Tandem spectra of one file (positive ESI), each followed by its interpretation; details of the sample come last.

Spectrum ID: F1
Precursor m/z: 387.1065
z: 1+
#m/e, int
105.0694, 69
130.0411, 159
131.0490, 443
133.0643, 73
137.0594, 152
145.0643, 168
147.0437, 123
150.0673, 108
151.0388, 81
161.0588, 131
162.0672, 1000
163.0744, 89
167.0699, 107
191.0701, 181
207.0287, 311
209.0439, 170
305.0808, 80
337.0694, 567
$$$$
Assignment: [M+H]+ of C20H18O8; a weak lead is Cleomiscosin B, COc1cc(C2Oc3c(c(OC)cc4ccc(=O)oc34)OC2CO)ccc1O or something close to it. RT 596 s.
Ranked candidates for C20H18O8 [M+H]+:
  36% Cleomiscosin B, COc1cc(C2Oc3c(c(OC)cc4ccc(=O)oc34)OC2CO)ccc1O
  23% Cleomiscosin A, COc1cc(C2Oc3c(OC)cc4ccc(=O)oc4c3OC2CO)ccc1O
  6% COc1ccc(C2Oc3c(OC)cc4ccc(=O)oc4c3OC2CO)cc1O
  35% not listed
Assigned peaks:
  337.0694 C19H13O6+
  305.0808 C19H13O4+
  209.0439 C10H9O5+
  207.0287 C10H7O5+
  191.0701 C11H11O3+
  167.0699 C9H11O3+
  163.0744 C10H11O2+
  162.0672 C10H10O2+•
  161.0588 C10H9O2+
  151.0388 C8H7O3+
  150.0673 C9H10O2+•
  147.0437 C9H7O2+
  145.0643 C10H9O+
  137.0594 C8H9O2+
  133.0643 C9H9O+
  131.0490 C9H7O+
  130.0411 C9H6O+•
  105.0694 C8H9+

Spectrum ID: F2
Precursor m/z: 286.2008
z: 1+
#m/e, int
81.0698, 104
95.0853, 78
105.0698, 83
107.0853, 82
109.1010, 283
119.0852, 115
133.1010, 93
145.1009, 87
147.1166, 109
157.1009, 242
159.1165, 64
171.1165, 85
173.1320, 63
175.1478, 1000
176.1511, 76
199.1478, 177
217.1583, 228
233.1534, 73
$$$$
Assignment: Best ion formula, uncertain: C15H28NO4+. RT 602 s.
Assigned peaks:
  233.1534 C15H21O2+
  175.1478 C13H19+
  173.1320 C13H17+
  171.1165 C13H15+
  159.1165 C12H15+
  157.1009 C12H13+
  147.1166 C11H15+
  145.1009 C11H13+
  133.1010 C10H13+
  119.0852 C9H11+
  109.1010 C8H13+
  107.0853 C8H11+
  105.0698 C8H9+
  95.0853 C7H11+
  81.0698 C6H9+

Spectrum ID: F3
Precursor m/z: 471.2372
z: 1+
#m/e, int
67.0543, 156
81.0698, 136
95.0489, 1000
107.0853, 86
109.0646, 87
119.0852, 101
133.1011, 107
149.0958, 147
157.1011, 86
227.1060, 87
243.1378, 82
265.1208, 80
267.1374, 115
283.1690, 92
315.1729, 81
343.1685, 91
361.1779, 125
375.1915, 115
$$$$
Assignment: Best ion formula, uncertain: C27H35O7+. RT 603 s.
Assigned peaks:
  361.1779 C24H25O3+
  343.1685 C24H23O2+
  283.1690 C19H23O2+
  267.1374 C18H19O2+
  265.1208 C18H17O2+
  243.1378 C16H19O2+
  227.1060 C15H15O2+
  157.1011 C12H13+
  149.0958 C10H13O+
  133.1011 C10H13+
  119.0852 C9H11+
  109.0646 C7H9O+
  107.0853 C8H11+
  95.0489 C6H7O+
  81.0698 C6H9+
  67.0543 C5H7+

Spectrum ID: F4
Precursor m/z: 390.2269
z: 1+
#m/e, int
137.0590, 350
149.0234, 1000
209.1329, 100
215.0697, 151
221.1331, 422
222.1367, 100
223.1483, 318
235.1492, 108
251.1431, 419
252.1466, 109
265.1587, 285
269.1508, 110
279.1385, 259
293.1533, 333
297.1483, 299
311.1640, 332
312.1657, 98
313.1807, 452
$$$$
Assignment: Best ion formula, uncertain: C22H32NO5+. RT 598 s.
Assigned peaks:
  311.1640 C20H23O3+
  297.1483 C19H21O3+
  293.1533 C20H21O2+
  279.1385 C19H19O2+
  265.1587 C19H21O+
  223.1483 C17H19+
  215.0697 C13H11O3+
  209.1329 C16H17+
  149.0234 C8H5O3+
  137.0590 C8H9O2+

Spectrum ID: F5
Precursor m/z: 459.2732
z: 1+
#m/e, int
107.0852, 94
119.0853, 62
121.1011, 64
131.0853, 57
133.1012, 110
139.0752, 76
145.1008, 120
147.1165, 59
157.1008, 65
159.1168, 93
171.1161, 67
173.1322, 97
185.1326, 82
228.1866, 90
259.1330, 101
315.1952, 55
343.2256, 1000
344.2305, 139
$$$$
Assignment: Best ion formula, uncertain: C27H39O6+. RT 606 s.
Assigned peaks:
  343.2256 C22H31O3+
  315.1952 C20H27O3+
  259.1330 C16H19O3+
  185.1326 C14H17+
  173.1322 C13H17+
  171.1161 C13H15+
  159.1168 C12H15+
  157.1008 C12H13+
  147.1165 C11H15+
  145.1008 C11H13+
  139.0752 C8H11O2+
  133.1012 C10H13+
  131.0853 C10H11+
  121.1011 C9H13+
  119.0853 C9H11+
  107.0852 C8H11+

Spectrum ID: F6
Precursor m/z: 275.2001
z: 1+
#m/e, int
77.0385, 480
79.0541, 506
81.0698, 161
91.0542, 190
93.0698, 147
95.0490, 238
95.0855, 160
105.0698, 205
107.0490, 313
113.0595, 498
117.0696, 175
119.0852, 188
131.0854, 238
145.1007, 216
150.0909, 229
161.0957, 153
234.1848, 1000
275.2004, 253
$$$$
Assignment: Ion formula C18H27O2+; adduct and structure open. RT 605 s.
Assigned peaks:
  275.2004 precursor
  161.0957 C11H13O+
  145.1007 C11H13+
  131.0854 C10H11+
  119.0852 C9H11+
  117.0696 C9H9+
  113.0595 C6H9O2+
  107.0490 C7H7O+
  105.0698 C8H9+
  95.0855 C7H11+
  95.0490 C6H7O+
  93.0698 C7H9+
  91.0542 C7H7+
  81.0698 C6H9+
  79.0541 C6H7+
  77.0385 C6H5+

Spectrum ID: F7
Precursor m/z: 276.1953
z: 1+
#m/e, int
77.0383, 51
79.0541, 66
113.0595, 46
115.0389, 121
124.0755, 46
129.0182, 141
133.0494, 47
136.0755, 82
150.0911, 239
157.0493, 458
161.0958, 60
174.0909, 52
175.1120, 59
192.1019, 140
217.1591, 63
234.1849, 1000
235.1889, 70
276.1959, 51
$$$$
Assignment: C17H26NO2+; most likely C17H25NO2 as [M+H]+. No structure assigned. RT 604 s.
Assigned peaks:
  276.1959 precursor
  234.1849 C15H24NO+
  217.1591 C15H21O+
  192.1019 C11H14NO2+
  175.1120 C12H15O+
  174.0909 C11H12NO+
  161.0958 C11H13O+
  150.0911 C9H12NO+
  136.0755 C8H10NO+
  124.0755 C7H10NO+
  113.0595 C6H9O2+
  79.0541 C6H7+
  77.0383 C6H5+

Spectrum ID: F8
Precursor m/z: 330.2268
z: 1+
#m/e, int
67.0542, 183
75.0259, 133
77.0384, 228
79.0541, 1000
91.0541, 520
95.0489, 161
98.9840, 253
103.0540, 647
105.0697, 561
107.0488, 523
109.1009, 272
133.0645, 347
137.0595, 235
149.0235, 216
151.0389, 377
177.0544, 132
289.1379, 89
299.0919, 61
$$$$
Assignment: Best ion formula, uncertain: C17H32NO5+. RT 597 s.
Assigned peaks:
  177.0544 C10H9O3+
  151.0389 C8H7O3+
  149.0235 C8H5O3+
  137.0595 C8H9O2+
  133.0645 C9H9O+
  109.1009 C8H13+
  107.0488 C7H7O+
  105.0697 C8H9+
  103.0540 C8H7+
  95.0489 C6H7O+
  91.0541 C7H7+
  79.0541 C6H7+
  77.0384 C6H5+
  67.0542 C5H7+

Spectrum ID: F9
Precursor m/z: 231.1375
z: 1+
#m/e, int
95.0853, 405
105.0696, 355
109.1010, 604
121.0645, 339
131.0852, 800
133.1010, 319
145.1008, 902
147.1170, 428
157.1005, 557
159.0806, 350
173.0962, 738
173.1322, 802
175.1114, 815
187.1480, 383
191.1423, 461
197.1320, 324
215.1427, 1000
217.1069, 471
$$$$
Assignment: Ion formula C15H19O2+; adduct and structure open. RT 596 s.
Assigned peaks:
  187.1480 C14H19+
  175.1114 C12H15O+
  173.1322 C13H17+
  173.0962 C12H13O+
  159.0806 C11H11O+
  157.1005 C12H13+
  147.1170 C11H15+
  145.1008 C11H13+
  133.1010 C10H13+
  131.0852 C10H11+
  121.0645 C8H9O+
  109.1010 C8H13+
  105.0696 C8H9+
  95.0853 C7H11+

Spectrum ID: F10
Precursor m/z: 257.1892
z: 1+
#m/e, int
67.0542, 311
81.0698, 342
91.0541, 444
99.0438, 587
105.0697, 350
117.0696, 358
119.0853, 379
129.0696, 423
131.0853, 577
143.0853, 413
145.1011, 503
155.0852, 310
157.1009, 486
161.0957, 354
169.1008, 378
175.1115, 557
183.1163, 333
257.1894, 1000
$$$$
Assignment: Ion formula C18H25O+; adduct and structure open. RT 604 s.
Assigned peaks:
  257.1894 precursor
  183.1163 C14H15+
  175.1115 C12H15O+
  169.1008 C13H13+
  161.0957 C11H13O+
  157.1009 C12H13+
  155.0852 C12H11+
  145.1011 C11H13+
  143.0853 C11H11+
  131.0853 C10H11+
  129.0696 C10H9+
  119.0853 C9H11+
  117.0696 C9H9+
  105.0697 C8H9+
  91.0541 C7H7+
  81.0698 C6H9+
  67.0542 C5H7+

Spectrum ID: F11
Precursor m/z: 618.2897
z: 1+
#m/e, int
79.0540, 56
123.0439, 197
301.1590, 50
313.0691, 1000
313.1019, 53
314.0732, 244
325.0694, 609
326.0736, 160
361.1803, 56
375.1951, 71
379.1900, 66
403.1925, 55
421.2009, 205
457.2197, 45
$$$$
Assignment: Best ion formula, uncertain: C32H44NO11+. RT 596 s.
Assigned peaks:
  457.2197 C26H33O7+
  421.2009 C26H29O5+
  379.1900 C24H27O4+
  375.1951 C25H27O3+
  361.1803 C24H25O3+
  325.0694 C18H13O6+
  313.1019 C25H13+
  313.0691 C17H13O6+
  301.1590 C22H21O+
  123.0439 C7H7O2+
  79.0540 C6H7+

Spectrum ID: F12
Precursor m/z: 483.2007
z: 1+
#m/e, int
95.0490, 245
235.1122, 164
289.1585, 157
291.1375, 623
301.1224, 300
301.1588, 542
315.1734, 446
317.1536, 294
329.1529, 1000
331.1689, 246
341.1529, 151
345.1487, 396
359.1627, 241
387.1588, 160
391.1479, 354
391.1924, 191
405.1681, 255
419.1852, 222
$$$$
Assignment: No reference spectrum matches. Formula candidates: C27H31O8+ (score 0.79, explains 87%). If C27H31O8+: fragment formulas: 419.1852 C26H27O5+, 405.1681 C25H25O5+, 387.1588 C25H23O4+, 359.1627 C24H23O3+, 345.1487 C23H21O3+, 341.1529 C24H21O2+, 331.1689 C23H23O2+, 329.1529 C23H21O2+, 317.1536 C22H21O2+, 315.1734 C23H23O+, 301.1588 C22H21O+, 301.1224 C21H17O2+, 291.1375 C20H19O2+, 289.1585 C21H21O+, 235.1122 C17H15O+, 95.0490 C6H7O+. Neutral losses: CH2O2 + H2O to 419.1852. RT 604 s.

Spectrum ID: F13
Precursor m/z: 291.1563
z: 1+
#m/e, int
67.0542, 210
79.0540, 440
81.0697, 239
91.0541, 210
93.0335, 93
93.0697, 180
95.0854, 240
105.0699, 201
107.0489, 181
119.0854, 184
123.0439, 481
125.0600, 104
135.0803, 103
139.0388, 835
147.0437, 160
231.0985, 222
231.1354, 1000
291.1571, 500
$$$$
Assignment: Best ion formula, uncertain: C15H24NaO4+. RT 601 s.
Assigned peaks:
  291.1571 precursor
  231.1354 C13H20NaO2+
  231.0985 C12H16NaO3+
  147.0437 C9H7O2+
  139.0388 C7H7O3+
  135.0803 C9H11O+
  125.0600 C7H9O2+
  123.0439 C7H7O2+
  119.0854 C9H11+
  107.0489 C7H7O+
  105.0699 C8H9+
  95.0854 C7H11+
  93.0697 C7H9+
  93.0335 C6H5O+
  91.0541 C7H7+
  81.0697 C6H9+
  79.0540 C6H7+
  67.0542 C5H7+

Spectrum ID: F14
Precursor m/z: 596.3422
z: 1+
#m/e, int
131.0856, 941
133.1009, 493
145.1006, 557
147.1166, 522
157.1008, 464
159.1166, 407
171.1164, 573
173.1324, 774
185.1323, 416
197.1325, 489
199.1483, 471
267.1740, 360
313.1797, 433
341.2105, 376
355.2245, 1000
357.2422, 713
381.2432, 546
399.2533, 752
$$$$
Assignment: Best ion formula, uncertain: C31H50NO10+. RT 599 s.
Assigned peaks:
  399.2533 C25H35O4+
  357.2422 C23H33O3+
  341.2105 C22H29O3+
  313.1797 C20H25O3+
  267.1740 C19H23O+
  199.1483 C15H19+
  197.1325 C15H17+
  185.1323 C14H17+
  173.1324 C13H17+
  171.1164 C13H15+
  159.1166 C12H15+
  157.1008 C12H13+
  147.1166 C11H15+
  145.1006 C11H13+
  133.1009 C10H13+
  131.0856 C10H11+

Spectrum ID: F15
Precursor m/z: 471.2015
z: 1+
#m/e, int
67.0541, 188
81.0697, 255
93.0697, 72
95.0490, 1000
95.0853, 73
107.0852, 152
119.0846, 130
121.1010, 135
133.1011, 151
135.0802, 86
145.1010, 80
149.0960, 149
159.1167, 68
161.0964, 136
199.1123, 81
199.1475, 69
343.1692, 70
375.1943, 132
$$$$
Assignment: Best ion formula, uncertain: C26H31O8+. RT 602 s.
Assigned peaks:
  375.1943 C25H27O3+
  343.1692 C24H23O2+
  199.1475 C15H19+
  199.1123 C14H15O+
  161.0964 C11H13O+
  159.1167 C12H15+
  149.0960 C10H13O+
  145.1010 C11H13+
  135.0802 C9H11O+
  133.1011 C10H13+
  121.1010 C9H13+
  119.0846 C9H11+
  107.0852 C8H11+
  95.0853 C7H11+
  95.0490 C6H7O+
  93.0697 C7H9+
  81.0697 C6H9+
  67.0541 C5H7+

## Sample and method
The study covers: Aspergillaceae sp., Meruliaceae sp.
Instrument: Q Exactive Plus
Material: unwetted wood shavings
Extract: 50/50 methanol/water
Project: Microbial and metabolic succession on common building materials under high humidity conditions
Tags: metabolomics, built environment, wood
